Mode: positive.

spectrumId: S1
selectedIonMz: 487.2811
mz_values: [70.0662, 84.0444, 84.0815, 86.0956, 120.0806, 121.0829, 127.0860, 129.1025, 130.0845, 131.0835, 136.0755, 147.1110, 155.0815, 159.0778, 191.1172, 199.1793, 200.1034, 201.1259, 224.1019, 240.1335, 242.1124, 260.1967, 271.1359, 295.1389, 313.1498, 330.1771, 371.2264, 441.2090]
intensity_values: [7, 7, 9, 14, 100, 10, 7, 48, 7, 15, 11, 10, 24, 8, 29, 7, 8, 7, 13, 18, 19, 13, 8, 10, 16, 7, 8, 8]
By mass alone: 147.1110 C6H15N2O2+, 86.0956 C5H12N+, 84.0815 C5H10N+, 70.0662 C4H8N+. RT 4.1 min.

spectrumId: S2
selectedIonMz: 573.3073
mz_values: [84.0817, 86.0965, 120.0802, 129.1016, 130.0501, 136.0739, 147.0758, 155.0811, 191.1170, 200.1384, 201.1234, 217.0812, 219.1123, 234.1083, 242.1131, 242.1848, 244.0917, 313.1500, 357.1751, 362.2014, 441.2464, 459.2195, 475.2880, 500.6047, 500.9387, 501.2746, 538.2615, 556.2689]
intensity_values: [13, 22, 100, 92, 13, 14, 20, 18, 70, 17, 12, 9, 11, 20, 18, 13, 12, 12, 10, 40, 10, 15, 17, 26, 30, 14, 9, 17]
By mass alone: 86.0965 C5H12N+, 84.0817 C5H10N+. RT 4.2 min.

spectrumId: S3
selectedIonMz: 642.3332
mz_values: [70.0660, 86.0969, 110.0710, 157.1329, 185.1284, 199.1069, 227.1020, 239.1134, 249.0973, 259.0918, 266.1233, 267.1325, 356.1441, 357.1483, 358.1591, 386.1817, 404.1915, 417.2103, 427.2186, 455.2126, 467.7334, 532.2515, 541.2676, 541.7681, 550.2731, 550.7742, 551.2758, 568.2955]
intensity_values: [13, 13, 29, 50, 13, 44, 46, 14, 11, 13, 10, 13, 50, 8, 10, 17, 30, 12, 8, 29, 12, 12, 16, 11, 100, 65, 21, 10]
By mass alone: 86.0969 C5H12N+, 70.0660 C4H8N+. RT 4.2 min.

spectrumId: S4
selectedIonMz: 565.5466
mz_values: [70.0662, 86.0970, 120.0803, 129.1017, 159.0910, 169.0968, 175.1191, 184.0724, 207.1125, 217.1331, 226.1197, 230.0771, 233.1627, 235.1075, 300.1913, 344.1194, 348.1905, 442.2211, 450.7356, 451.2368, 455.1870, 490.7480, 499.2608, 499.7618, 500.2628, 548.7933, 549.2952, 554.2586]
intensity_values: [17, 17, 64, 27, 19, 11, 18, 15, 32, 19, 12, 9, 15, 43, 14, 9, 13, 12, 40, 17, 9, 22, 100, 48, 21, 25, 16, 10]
By mass alone: 86.0970 C5H12N+, 70.0662 C4H8N+. RT 4.2 min.

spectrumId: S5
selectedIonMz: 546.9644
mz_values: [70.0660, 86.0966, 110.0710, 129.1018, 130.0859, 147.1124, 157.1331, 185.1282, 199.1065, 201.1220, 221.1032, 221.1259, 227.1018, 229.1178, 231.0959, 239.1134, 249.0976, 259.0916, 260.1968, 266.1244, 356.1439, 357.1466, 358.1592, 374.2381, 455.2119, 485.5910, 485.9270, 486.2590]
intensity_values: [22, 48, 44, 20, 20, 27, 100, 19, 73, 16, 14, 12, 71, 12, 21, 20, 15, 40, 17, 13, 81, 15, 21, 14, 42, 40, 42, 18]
By mass alone: 86.0966 C5H12N+, 70.0660 C4H8N+. RT 4.3 min.

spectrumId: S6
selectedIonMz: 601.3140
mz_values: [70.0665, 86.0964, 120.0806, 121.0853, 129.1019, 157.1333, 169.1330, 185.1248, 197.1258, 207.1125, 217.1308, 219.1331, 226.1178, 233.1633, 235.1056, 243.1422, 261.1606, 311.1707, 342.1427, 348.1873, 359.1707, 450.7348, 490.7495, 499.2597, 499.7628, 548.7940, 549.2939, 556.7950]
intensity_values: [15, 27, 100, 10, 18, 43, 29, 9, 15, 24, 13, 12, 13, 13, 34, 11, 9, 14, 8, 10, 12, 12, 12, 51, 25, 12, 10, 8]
By mass alone: 86.0964 C5H12N+, 70.0665 C4H8N+. RT 4.3 min.

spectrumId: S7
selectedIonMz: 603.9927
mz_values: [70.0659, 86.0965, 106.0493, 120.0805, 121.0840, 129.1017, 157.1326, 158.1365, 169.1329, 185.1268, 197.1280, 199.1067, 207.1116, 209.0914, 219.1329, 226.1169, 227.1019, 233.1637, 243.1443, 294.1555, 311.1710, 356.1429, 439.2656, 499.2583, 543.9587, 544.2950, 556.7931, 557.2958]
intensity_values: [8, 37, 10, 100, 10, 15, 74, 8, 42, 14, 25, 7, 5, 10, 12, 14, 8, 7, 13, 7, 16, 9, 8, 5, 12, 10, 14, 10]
By mass alone: 106.0493 C3H8NO3+, 86.0965 C5H12N+, 70.0659 C4H8N+. RT 4.3 min.

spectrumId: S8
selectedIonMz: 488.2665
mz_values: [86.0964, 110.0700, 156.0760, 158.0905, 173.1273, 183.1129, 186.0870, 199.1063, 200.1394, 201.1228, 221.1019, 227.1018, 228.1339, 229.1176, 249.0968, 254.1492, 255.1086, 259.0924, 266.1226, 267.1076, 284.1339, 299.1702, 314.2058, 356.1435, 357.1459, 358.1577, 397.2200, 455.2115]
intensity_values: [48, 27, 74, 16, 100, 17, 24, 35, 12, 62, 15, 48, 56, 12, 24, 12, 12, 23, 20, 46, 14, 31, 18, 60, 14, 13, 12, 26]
By mass alone: 86.0964 C5H12N+. RT 4.3 min.

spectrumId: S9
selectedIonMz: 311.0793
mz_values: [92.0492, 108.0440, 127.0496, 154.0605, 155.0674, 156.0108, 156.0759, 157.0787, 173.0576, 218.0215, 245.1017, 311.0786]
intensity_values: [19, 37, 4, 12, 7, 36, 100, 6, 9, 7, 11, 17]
[M+H]+ of C12H14N4O4S, probably Sulfadimethoxine, COc1cc(NS(=O)(=O)c2ccc(N)cc2)nc(OC)n1. Confidence 0.79. RT 4.4 min.
Chance of each structure for C12H14N4O4S [M+H]+: Sulfadimethoxine, COc1cc(NS(=O)(=O)c2ccc(N)cc2)nc(OC)n1 0.79; sulphamoprine, COc1cc(OC)nc(NS(=O)(=O)c2ccc(N)cc2)n1 0.09; Sulfadoxine, COc1ncnc(NS(=O)(=O)c2ccc(N)cc2)c1OC 0.05; none of these 0.07
Peak assignments: 92.0492 = C6H6N+ from *c1ccc(N)cc1; 108.0440 = C6H6NO+; 127.0496 = C5H7N2O2+ (C7H8N2O2S lost); 154.0605 = C6H8N3O2+ from *Nc1cc(OC)nc(OC)n1; 156.0108 = C6H6NO2S+ from *S(=O)(=O)c1ccc(N)cc1; 156.0759 = C6H10N3O2+ from *Nc1cc(OC)nc(OC)n1; 245.1017 = C12H13N4O2+ (H2O2S lost); 311.0786 = precursor

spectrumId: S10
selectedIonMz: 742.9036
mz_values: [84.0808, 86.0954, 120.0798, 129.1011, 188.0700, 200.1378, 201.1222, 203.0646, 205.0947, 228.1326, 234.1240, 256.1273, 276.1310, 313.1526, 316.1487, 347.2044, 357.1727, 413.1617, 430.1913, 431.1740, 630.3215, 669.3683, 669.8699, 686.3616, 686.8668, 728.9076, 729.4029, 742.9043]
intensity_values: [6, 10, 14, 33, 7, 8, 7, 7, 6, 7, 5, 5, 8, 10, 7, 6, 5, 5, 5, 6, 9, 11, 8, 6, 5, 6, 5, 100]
By mass alone: 86.0954 C5H12N+, 84.0808 C5H10N+. RT 4.4 min.

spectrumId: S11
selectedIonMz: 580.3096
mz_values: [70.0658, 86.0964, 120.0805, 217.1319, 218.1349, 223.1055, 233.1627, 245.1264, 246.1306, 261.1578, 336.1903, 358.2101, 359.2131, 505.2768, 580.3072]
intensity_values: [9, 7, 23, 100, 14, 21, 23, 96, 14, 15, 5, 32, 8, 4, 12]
By mass alone: 86.0964 C5H12N+, 70.0658 C4H8N+. RT 4.5 min.

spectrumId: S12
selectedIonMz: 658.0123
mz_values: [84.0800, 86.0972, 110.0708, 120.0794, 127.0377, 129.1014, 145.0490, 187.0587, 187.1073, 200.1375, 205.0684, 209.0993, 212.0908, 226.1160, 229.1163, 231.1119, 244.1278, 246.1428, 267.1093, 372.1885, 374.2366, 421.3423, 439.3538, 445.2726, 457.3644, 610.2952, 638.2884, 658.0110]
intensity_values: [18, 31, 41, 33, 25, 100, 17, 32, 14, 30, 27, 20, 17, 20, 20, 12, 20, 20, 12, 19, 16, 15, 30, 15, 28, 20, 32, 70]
By mass alone: 86.0972 C5H12N+, 84.0800 C5H10N+. RT 4.5 min.

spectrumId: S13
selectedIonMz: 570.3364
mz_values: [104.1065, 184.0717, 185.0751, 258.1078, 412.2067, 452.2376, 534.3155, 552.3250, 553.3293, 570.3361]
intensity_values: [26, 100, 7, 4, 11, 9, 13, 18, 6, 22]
Tentatively the lipid LPC 18:1;O3 (C26H52NO10P, [M+H]+). Confidence 0.92. RT 4.6 min.
Peak assignments: 104.1065 = C5H14NO+; 184.0717 = C5H15NO4P+; 258.1078 = C8H21NO6P+; 412.2067 = C17H35NO8P+ (C9H18O2 lost); 452.2376 = C20H39NO8P+ (C6H14O2 lost); 534.3155 = C26H49NO8P+ (2 H2O lost); 552.3250 = C26H51NO9P+ (H2O lost); 570.3361 = precursor

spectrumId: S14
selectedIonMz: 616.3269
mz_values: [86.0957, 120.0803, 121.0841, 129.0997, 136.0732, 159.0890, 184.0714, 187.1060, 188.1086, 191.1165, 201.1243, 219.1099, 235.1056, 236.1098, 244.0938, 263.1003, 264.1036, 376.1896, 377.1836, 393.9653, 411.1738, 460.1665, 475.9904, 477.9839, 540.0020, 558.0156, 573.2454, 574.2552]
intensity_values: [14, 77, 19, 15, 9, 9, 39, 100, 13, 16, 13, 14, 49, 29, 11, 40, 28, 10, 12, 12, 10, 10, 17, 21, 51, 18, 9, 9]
By mass alone: 86.0957 C5H12N+. RT 4.6 min.

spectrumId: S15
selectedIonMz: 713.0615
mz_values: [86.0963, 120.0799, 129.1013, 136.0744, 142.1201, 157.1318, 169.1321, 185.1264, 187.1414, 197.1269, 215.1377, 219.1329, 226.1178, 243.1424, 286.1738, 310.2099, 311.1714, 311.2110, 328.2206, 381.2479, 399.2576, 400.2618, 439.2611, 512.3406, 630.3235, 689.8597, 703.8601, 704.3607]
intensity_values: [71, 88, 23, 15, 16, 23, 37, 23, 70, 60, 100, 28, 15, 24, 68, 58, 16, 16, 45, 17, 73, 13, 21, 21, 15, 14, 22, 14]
By mass alone: 86.0963 C5H12N+. RT 4.7 min.

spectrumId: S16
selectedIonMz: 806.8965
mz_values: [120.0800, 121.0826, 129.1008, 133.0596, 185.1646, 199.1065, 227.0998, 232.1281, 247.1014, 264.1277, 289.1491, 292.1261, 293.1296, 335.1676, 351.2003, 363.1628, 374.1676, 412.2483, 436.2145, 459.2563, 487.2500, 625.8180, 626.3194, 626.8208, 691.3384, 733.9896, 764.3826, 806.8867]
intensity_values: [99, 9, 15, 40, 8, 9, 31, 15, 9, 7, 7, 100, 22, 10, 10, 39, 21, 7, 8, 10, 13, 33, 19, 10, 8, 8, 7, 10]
No annotation. RT 4.7 min.

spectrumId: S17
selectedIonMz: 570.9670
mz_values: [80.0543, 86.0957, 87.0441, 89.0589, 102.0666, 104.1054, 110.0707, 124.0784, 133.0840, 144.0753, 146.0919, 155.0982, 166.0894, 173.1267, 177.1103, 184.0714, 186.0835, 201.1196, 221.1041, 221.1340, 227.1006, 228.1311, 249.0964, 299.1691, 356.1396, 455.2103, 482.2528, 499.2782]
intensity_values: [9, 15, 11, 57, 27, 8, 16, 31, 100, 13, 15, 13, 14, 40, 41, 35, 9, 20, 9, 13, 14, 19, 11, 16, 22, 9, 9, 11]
By mass alone: 144.0753 C5H10N3O2+, 104.1054 C5H14NO+, 89.0589 C4H9O2+, 87.0441 C4H7O2+, 86.0957 C5H12N+. RT 4.9 min.

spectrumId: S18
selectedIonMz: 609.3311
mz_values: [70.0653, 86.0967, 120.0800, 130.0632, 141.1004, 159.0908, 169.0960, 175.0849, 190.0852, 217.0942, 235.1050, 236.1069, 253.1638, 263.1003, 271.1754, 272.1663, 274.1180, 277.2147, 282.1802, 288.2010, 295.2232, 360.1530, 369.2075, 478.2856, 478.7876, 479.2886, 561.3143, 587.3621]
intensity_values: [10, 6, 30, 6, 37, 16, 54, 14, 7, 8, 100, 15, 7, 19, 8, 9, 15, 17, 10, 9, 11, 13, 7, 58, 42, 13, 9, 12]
By mass alone: 86.0967 C5H12N+, 70.0653 C4H8N+. RT 5.2 min.

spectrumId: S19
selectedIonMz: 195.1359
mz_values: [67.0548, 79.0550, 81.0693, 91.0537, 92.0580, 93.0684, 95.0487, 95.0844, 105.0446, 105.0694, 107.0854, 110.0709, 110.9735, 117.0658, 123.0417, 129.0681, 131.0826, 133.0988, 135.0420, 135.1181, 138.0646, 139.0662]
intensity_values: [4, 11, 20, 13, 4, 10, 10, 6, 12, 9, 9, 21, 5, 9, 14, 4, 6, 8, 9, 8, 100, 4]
The ion is C12H19O2+. Much of the strong signal is not assigned to this ion. RT 5.2 min.

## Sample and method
Source given for the study: food metagenome
Instrument: maXis
Preparation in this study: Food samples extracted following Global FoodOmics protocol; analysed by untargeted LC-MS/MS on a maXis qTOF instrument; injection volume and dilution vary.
Method: dilution 1x
Material: soylent
Project: GFOP - subsets - Qemistree
Keywords: food, global foodomics
